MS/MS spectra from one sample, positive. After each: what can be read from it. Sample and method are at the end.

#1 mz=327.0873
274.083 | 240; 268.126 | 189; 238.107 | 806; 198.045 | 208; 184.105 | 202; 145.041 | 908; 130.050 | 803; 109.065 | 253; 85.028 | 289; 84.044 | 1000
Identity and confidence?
Mass differences fit C5H7NO3 to 198.045. Small ions: 130.050 C5H8NO3+, 109.065 C7H9O+, 85.028 C4H5O2+, 84.044 C4H6NO+. Commonly read as 84.044 (glutamate or glutamine fragment), though other structures fit. Observed at 12.1 min.

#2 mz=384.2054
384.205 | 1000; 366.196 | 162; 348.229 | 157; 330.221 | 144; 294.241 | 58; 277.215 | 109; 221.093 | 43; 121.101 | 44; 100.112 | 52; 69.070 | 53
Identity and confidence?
Mass differences fit H2O to 366.196, HCl to 348.229. Small ions: 121.101 C9H13+, 100.112 C6H14N+, 69.070 C5H9+. Observed at 12.6 min.

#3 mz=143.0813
143.081 | 1000 "precursor"; 125.023 | 148; 120.024 | 428; 115.086 | 227 "C5H11N2O+"; 101.035 | 425 "C3H5N2O2+"; 97.008 | 114; 88.023 | 64; 72.081 | 514 "C4H10N+"; 57.070 | 62 "C4H9+"; 55.055 | 90 "C4H7+"
Identity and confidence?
C6H11N2O2+; most likely C6H10N2O2 as [M+H]+. No structure assigned. Estimated probability 0.86. Observed at 12.8 min.
Structure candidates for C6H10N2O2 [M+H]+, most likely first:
- 4-hydroxy-5-propan-2-yl-1,3-dihydroimidazol-2-one, CC(C)c1[nH]c(=O)[nH]c1O, p=0.35
- not listed, p=0.65

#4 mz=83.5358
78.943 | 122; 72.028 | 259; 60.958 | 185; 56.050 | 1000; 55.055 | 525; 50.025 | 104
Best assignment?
Unassigned. Observed at 12.8 min.

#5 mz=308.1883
308.188 | 478 "precursor"; 272.168 | 52 "C14H26NO2S+"; 184.074 | 30; 181.158 | 216 "C12H21O+"; 165.961 | 24; 110.027 | 1000 "C2H8NO2S+"; 97.101 | 48 "C7H13+"; 92.016 | 738 "C2H6NOS+"; 80.028 | 24
Which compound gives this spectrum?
Best ion formula, uncertain: C14H30NO4S+. Estimated probability 0.68. Observed at 12.7 min.

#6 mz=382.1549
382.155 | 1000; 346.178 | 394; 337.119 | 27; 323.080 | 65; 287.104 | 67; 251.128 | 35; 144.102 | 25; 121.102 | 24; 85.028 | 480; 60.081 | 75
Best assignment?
Mass differences fit HCl to 346.178. Small ions: 144.102 C7H14NO2+, 121.102 C9H13+, 85.028 C4H5O2+, 60.081 C3H10N+. Commonly read as 85.028 (the acylcarnitine marker), though other structures fit. Observed at 12.0 min.

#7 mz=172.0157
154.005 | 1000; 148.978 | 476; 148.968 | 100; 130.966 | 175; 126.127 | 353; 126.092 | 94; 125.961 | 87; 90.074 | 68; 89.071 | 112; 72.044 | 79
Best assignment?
C7H7ClNO2+; most likely C7H6ClNO2 as [M+H]+. No structure assigned. Observed at 12.6 min.

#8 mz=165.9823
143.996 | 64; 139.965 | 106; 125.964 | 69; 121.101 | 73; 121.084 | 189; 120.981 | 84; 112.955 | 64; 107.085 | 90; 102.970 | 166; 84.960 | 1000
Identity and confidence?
Unknown. Observed at 12.1 min.

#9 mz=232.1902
232.190 | 259 "precursor"; 214.180 | 52 "C12H24NO2+"; 174.128 | 65; 171.138 | 389 "C10H19O2+"; 146.922 | 24; 127.112 | 35; 106.086 | 1000 "C4H12NO2+ (*N(CCO)CCO)"; 88.076 | 842 "C4H10NO+"; 70.065 | 64 "C4H8N+"; 57.070 | 48 "C4H9+ (*CCCC)"
Best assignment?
Likely N,N-bis(2-hydroxyethyl)octanamide, CCCCCCCC(=O)N(CCO)CCO (C12H25NO3, [M+H]+). Estimated probability 0.78. Observed at 12.4 min.
Structure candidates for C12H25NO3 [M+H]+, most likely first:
- N,N-bis(2-hydroxyethyl)octanamide, CCCCCCCC(=O)N(CCO)CCO, p=0.78
- not listed, p=0.22

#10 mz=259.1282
240.994 | 71; 213.138 | 80; 213.122 | 151 "C10H17N2O3+"; 184.097 | 51 "C9H14NO3+"; 170.081 | 1000 "C8H12NO3+"; 126.146 | 42; 119.938 | 45; 108.865 | 40; 70.065 | 39
Identity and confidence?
C11H19N2O5+; most likely C11H18N2O5 as [M+H]+. No structure assigned. Estimated probability 0.79. Observed at 12.8 min.

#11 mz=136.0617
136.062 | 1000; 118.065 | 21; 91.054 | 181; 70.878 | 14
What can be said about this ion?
Best ion formula, uncertain: C5H6N5+. Observed at 12.3 min.

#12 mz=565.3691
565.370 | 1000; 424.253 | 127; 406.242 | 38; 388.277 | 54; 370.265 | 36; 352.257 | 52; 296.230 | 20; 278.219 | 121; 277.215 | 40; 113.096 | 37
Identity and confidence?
Best ion formula, uncertain: C30H54NaO8+. This ion alone may not settle the call. Observed at 12.3 min.

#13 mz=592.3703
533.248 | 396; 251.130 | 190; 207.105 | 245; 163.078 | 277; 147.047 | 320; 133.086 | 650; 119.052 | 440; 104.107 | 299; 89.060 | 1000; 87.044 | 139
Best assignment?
Small ions: 133.086 C6H13O3+, 104.107 C5H14NO+, 89.060 C4H9O2+, 87.044 C4H7O2+. Commonly read as 133.086 (polyethylene glycol unit), 104.107 (choline), 89.060 (polyethylene glycol unit), though other structures fit. Observed at 12.0 min.

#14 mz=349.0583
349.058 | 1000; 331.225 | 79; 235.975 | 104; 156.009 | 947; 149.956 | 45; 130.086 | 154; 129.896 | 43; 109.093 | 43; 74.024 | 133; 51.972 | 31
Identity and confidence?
Small ions: 130.086 C6H12NO2+, 74.024 C2H4NO2+. Observed at 12.4 min.

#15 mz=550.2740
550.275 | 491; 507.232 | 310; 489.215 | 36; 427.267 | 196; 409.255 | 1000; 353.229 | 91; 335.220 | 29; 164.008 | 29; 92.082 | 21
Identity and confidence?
Ranked ion formulas (unconfirmed): C27H40N3O9+ (70% of fragment height). Mass differences fit C2H8NO4P to 409.255. Observed at 12.3 min.

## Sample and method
Organism or sample type: Homo sapiens
Preparation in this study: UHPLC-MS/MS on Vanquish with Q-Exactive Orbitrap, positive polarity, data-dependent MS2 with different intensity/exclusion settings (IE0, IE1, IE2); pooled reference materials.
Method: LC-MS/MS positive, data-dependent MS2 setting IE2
Material: vaginal fluid
Data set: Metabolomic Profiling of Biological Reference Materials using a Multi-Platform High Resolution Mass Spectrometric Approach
